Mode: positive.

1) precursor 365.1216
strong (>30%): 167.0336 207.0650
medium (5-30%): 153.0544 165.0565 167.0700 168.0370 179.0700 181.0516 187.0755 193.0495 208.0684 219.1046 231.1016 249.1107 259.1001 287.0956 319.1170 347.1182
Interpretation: Best ion formula, uncertain: C18H21O8+. RT = 2.0 min.
Peaks:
319.1170 C17H19O6+ (CH2O2 lost)
249.1107 C14H17O4+ (C4H4O4 lost)
231.1016 C14H15O3+ (C4H6O5 lost)
207.0650 C11H11O4+ (C7H10O4 lost)
193.0495 C10H9O4+ (C8H12O4 lost)
187.0755 C12H11O2+ (C6H10O6 lost)
179.0700 C10H11O3+ (C8H10O5 lost)
167.0700 C9H11O3+ (C9H10O5 lost)
167.0336 C8H7O4+ (C10H14O4 lost)
153.0544 C8H9O3+

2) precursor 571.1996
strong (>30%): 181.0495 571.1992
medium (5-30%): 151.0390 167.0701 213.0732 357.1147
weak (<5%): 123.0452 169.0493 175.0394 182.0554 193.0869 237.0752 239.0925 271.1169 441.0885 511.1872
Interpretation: Best ion formula, uncertain: C26H35O14+. RT = 2.1 min.
Peaks:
571.1992 precursor
271.1169 C13H19O6+
181.0495 C9H9O4+
175.0394 C10H7O3+
167.0701 C9H11O3+
151.0390 C8H7O3+

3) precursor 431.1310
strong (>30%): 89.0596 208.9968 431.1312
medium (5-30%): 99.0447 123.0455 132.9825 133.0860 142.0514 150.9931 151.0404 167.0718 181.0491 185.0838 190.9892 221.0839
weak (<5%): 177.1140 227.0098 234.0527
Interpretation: By mass alone: 99.0447 C5H7O2+, 89.0596 C4H9O2+. Possible markers: 89.0596 (polyethylene glycol unit). RT = 2.2 min

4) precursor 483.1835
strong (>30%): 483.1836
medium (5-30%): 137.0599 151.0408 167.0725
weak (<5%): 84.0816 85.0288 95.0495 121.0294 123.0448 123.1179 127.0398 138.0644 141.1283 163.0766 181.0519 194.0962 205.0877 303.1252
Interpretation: Best ion formula, uncertain: C23H31O11+. This ion alone may not settle the call. RT = 2.1 min

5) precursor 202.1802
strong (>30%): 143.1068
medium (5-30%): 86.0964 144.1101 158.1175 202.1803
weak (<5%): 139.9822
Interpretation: Tentatively Hexanoylcholine, CCCCCC(=O)OCC[N+](C)(C)C (C11H24NO2, [M]+). Likely class: Organonitrogen compounds. RT = 2.1 min.
Peaks:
202.1803 precursor
158.1175 C8H16NO2+ (C3H8 lost)
143.1068 C8H15O2+ (C3H9N lost)
86.0964 C5H12N+ (C6H12O2 lost)
Structure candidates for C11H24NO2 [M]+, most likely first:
Hexanoylcholine, CCCCCC(=O)OCC[N+](C)(C)C: 0.51
something else: 0.49

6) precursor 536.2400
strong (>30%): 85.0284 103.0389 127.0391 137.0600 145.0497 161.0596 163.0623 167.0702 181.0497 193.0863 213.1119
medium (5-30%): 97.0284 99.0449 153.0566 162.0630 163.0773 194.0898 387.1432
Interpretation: By mass alone: 103.0389 C4H7O3+, 99.0449 C5H7O2+, 85.0284 C4H5O2+. RT = 2.1 min

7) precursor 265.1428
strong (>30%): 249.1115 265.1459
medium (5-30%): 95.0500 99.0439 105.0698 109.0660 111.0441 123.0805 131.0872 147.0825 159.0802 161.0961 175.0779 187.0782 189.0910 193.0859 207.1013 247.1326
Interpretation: Mass differences fit H2O to 247.1326. Candidate ion formulas, none certain: C15H21O4+, score 0.79. If C15H21O4+: fragment formulas: 249.1115 C14H17O4+, 247.1326 C15H19O3+, 207.1013 C12H15O3+, 193.0859 C11H13O3+, 189.0910 C12H13O2+, 161.0961 C11H13O+, 159.0802 C11H11O+, 123.0805 C8H11O+, 111.0441 C6H7O2+, 109.0660 C7H9O+, 105.0698 C8H9+, 99.0439 C5H7O2+, 95.0500 C6H7O+. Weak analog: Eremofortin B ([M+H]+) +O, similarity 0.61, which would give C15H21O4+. RT = 2.0 min

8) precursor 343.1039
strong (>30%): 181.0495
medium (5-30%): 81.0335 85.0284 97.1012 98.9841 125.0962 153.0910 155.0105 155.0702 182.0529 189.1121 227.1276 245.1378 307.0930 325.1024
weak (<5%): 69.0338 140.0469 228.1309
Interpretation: Best ion formula, uncertain: C15H19O9+. RT = 2.1 min.
Peaks:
227.1276 C12H19O4+ (C3O5 lost)
181.0495 C9H9O4+ (C6H10O5 lost)
155.0702 C8H11O3+ (C7H8O6 lost)
153.0910 C9H13O2+ (C6H6O7 lost)
125.0962 C8H13O+
97.1012 C7H13+
85.0284 C4H5O2+
81.0335 C5H5O+
69.0338 C4H5O+

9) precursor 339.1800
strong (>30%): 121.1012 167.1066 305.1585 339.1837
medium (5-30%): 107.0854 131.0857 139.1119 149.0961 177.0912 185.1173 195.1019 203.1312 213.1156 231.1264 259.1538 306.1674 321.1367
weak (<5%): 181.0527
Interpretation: By mass alone: 131.0857 C10H11+, 121.1012 C9H13+, 107.0854 C8H11+. RT = 2.1 min

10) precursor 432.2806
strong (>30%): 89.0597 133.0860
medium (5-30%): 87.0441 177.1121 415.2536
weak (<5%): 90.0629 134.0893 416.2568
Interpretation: [M+NH4]+ of C18H38O10, probably Nonaethylene glycol, OCCOCCOCCOCCOCCOCCOCCOCCOCCO. Likely class: Organooxygen compounds. RT = 2.1 min.
Peaks:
415.2536 C18H39O10+ (NH3 lost)
177.1121 C8H17O4+
133.0860 C6H13O3+
89.0597 C4H9O2+
87.0441 C4H7O2+
Structure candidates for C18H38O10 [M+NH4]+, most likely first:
Nonaethylene glycol, OCCOCCOCCOCCOCCOCCOCCOCCOCCO: 0.87
something else: 0.13

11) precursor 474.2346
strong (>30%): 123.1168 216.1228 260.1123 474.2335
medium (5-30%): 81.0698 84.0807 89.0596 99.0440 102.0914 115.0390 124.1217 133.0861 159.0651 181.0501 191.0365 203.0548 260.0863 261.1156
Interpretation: Best ion formula, uncertain: C22H36NO10+. RT = 2.2 min.
Peaks:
474.2335 precursor
260.1123 C11H18NO6+
216.1228 C10H18NO4+
203.0548 C8H11O6+
181.0501 C9H9O4+
159.0651 C7H11O4+
133.0861 C6H13O3+
123.1168 C9H15+
115.0390 C5H7O3+
102.0914 C5H12NO+
99.0440 C5H7O2+
89.0596 C4H9O2+
84.0807 C5H10N+
81.0698 C6H9+

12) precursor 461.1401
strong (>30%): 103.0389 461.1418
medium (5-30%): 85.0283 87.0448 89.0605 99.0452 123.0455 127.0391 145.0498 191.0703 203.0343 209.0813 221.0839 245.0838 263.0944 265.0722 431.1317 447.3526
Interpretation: Mass differences fit CH2O to 431.1317. By mass alone: 103.0389 C4H7O3+, 99.0452 C5H7O2+, 89.0605 C4H9O2+, 87.0448 C4H7O2+, 85.0283 C4H5O2+. Possible markers: 89.0605 (polyethylene glycol unit). Candidate ion formulas, none certain: C18H25N2O12+, score 0.25. RT = 2.1 min

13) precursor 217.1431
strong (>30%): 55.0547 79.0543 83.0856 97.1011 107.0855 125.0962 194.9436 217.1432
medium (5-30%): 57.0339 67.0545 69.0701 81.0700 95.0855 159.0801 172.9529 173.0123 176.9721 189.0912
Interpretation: Tentatively the lipid MG 8:0;O (C11H22O5, [M+H-H2O]+). RT = 2.2 min.
Peaks:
217.1432 precursor
125.0962 C8H13O+ (C3H8O3 lost)
107.0855 C8H11+ (C3H10O4 lost)
97.1011 C7H13+ (C4H8O4 lost)
95.0855 C7H11+ (C4H10O4 lost)
83.0856 C6H11+ (C5H10O4 lost)
81.0700 C6H9+ (C5H12O4 lost)
79.0543 C6H7+ (C5H14O4 lost)
69.0701 C5H9+ (C6H12O4 lost)
67.0545 C5H7+ (C6H14O4 lost)
57.0339 C3H5O+ (C8H16O3 lost)
55.0547 C4H7+ (C7H14O4 lost)

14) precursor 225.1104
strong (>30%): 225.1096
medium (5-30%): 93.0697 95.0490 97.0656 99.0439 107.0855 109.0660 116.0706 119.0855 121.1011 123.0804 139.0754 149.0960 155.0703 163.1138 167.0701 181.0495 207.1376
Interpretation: By mass alone: 121.1011 C9H13+, 119.0855 C9H11+, 116.0706 C5H10NO2+, 107.0855 C8H11+, 97.0656 C6H9O+, 93.0697 C7H9+. RT = 2.1 min

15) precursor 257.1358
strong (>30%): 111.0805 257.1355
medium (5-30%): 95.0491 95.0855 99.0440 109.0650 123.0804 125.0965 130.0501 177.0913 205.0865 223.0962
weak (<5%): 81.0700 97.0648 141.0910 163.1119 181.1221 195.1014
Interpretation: Ion C11H22NaO5+, likely [M+Na]+ of C11H22O5; structure open. This ion alone may not settle the call. RT = 2.2 min.
Peaks:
257.1355 precursor
181.1221 C11H17O2+ (H5NaO3 lost)
163.1119 C11H15O+ (H7NaO4 lost)
141.0910 C8H13O2+ (C3H9NaO3 lost)
125.0965 C8H13O+ (C3H9NaO4 lost)
123.0804 C8H11O+ (C3H11NaO4 lost)
111.0805 C7H11O+ (C4H11NaO4 lost)
109.0650 C7H9O+ (C4H13NaO4 lost)
99.0440 C5H7O2+ (C6H15NaO3 lost)
97.0648 C6H9O+ (C5H13NaO4 lost)
95.0855 C7H11+ (C4H11NaO5 lost)
95.0491 C6H7O+ (C5H15NaO4 lost)
81.0700 C6H9+ (C5H13NaO5 lost)

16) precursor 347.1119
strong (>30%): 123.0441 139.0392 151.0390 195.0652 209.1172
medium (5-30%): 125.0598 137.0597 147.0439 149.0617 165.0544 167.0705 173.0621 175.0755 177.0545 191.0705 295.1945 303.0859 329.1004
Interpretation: Ion C18H19O7+, likely [M+H]+ of C18H18O7; structure open. RT = 2.1 min.
Peaks:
329.1004 C18H17O6+ (H2O lost)
303.0859 C16H15O6+ (C2H4O lost)
195.0652 C10H11O4+ (C8H8O3 lost)
191.0705 C11H11O3+ (C7H8O4 lost)
177.0545 C10H9O3+ (C8H10O4 lost)
175.0755 C11H11O2+ (C7H8O5 lost)
167.0705 C9H11O3+ (C9H8O4 lost)
165.0544 C9H9O3+ (C9H10O4 lost)
151.0390 C8H7O3+ (C10H12O4 lost)
147.0439 C9H7O2+
139.0392 C7H7O3+
137.0597 C8H9O2+
125.0598 C7H9O2+
123.0441 C7H7O2+

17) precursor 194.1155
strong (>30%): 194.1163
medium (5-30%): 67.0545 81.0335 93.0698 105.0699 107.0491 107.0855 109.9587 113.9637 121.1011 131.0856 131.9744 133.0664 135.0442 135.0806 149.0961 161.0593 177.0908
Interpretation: Best ion formula, uncertain: C9H17NNaO2+. This ion alone may not settle the call. RT = 2.1 min

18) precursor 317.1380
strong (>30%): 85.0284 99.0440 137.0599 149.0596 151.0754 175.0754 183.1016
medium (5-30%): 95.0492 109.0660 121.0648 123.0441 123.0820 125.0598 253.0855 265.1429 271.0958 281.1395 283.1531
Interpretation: Ion C18H21O5+, likely [M+H]+ of C18H20O5; structure open. RT = 2.2 min.
Peaks:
271.0958 C16H15O4+ (C2H6O lost)
253.0855 C16H13O3+ (C2H8O2 lost)
183.1016 C10H15O3+ (C8H6O2 lost)
175.0754 C11H11O2+ (C7H10O3 lost)
151.0754 C9H11O2+ (C9H10O3 lost)
149.0596 C9H9O2+ (C9H12O3 lost)
137.0599 C8H9O2+ (C10H12O3 lost)
125.0598 C7H9O2+ (C11H12O3 lost)
123.0441 C7H7O2+ (C11H14O3 lost)
121.0648 C8H9O+ (C10H12O4 lost)
109.0660 C7H9O+
99.0440 C5H7O2+
95.0492 C6H7O+
85.0284 C4H5O2+

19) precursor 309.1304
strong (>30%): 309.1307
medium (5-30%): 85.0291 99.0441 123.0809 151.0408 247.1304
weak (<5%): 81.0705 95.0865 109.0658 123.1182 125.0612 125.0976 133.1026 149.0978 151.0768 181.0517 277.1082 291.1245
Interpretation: The ion is C14H22NaO6+. A better scan would help confirm this. RT = 2.1 min

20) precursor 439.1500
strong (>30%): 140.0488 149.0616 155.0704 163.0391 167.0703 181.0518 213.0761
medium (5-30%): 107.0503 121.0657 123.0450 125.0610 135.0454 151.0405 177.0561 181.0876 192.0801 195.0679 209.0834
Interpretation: By mass alone: 123.0450 C7H7O2+, 121.0657 C8H9O+, 107.0503 C7H7O+. RT = 2.2 min

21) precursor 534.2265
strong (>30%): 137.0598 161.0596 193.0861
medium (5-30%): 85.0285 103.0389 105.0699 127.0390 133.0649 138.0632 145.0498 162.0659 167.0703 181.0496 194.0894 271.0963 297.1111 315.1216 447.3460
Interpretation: By mass alone: 105.0699 C8H9+, 103.0389 C4H7O3+, 85.0285 C4H5O2+. RT = 2.1 min

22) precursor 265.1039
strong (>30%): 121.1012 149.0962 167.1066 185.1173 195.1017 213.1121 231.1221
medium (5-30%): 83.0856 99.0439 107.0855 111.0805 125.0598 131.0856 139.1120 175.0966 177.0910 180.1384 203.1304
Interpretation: By mass alone: 121.1012 C9H13+, 107.0855 C8H11+, 83.0856 C6H11+. RT = 2.1 min

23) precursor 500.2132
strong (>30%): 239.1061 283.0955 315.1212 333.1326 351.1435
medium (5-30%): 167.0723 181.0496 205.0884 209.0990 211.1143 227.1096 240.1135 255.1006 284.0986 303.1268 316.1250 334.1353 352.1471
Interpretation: Ion C23H34NO11+, likely [M+NH4]+ of C23H30O11; structure open. RT = 2.0 min.
Peaks:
351.1435 C18H23O7+ (C5H11NO4 lost)
333.1326 C18H21O6+ (C5H13NO5 lost)
303.1268 C10H23O10+ (C13H11NO lost)
255.1006 C16H15O3+
239.1061 C16H15O2+
181.0496 C9H9O4+

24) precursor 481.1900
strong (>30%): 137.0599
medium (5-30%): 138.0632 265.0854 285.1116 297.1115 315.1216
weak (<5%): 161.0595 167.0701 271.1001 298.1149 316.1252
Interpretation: Best ion formula, uncertain: C27H29O8+. RT = 2.1 min.
Peaks:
315.1216 C18H19O5+ (C9H10O3 lost)
297.1115 C18H17O4+ (C9H12O4 lost)
285.1116 C17H17O4+ (C10H12O4 lost)
265.0854 C17H13O3+
137.0599 C8H9O2+

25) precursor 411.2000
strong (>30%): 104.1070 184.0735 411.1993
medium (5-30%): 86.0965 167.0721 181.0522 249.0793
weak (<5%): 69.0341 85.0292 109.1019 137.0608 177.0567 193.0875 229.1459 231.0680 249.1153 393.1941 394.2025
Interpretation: By mass alone: 104.1070 C5H14NO+, 86.0965 C5H12N+. Possible markers: 104.1070 (choline). RT = 2.2 min

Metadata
Organism or sample type: Homo sapiens
Instrument: Q Exactive
Preparation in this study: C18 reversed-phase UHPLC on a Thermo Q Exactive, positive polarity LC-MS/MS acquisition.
Method: C18 RP-UHPLC, positive mode, Q Exactive
Material: feces
Dataset: ONR HumanStudy
